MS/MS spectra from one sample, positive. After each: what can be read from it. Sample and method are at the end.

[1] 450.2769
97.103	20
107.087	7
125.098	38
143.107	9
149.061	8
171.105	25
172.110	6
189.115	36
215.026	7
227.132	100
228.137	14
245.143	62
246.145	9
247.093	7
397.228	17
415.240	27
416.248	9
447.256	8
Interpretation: Candidate ion formulas, none certain: C27H36N3O3+, score 0.24. Precursor loses H2O + NH3 to 415.240. Low-mass fragments fit 107.087 C8H11+, 97.103 C7H13+. Retention 295 s.

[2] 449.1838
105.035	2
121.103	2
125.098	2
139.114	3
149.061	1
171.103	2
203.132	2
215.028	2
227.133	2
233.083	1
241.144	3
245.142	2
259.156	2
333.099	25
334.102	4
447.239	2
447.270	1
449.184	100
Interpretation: Tentative composition C21H30NaO9+. This scan alone may not settle the call. Retention 304 s.

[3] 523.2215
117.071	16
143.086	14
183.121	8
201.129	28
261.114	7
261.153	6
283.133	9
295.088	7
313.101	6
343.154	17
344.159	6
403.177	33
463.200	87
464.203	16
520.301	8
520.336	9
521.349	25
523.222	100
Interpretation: Tentative composition C24H36NaO11+. This scan alone may not settle the call. Retention 302 s.

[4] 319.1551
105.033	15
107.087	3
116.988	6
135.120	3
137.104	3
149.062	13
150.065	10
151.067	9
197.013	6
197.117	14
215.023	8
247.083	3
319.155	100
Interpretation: C16H24NaO5+; most likely C16H24O5 as [M+Na]+. No structure assigned. Retention 307 s.

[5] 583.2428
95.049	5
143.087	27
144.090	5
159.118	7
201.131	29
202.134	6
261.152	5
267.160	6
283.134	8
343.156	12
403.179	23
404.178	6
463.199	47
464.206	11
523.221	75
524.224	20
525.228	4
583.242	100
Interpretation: Tentative composition C28H39O13+. This scan alone may not settle the call. Retention 304 s.

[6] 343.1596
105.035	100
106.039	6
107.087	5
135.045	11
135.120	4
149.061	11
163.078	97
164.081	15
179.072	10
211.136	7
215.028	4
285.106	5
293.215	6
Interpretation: Tentative composition C20H24ClN2O+. This scan alone may not settle the call. Retention 299 s.

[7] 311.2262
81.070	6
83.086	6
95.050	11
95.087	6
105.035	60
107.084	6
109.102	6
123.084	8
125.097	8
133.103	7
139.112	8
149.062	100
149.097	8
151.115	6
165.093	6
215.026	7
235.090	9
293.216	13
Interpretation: Tentative composition C18H31O4+. Retention 297 s.

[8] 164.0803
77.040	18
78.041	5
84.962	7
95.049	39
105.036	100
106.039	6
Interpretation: The ion is C10H11O2+. The selected precursor is its M+1 isotope peak. Retention 306 s.

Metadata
Sample origin: Homo sapiens
Instrument: maXis
Preparation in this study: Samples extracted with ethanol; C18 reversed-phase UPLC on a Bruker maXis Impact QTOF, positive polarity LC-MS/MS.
Clinical group: healthy late preterm infant
Method: C18 RP-UPLC maXis Impact positive mode
Material: oral cavity swab
MassIVE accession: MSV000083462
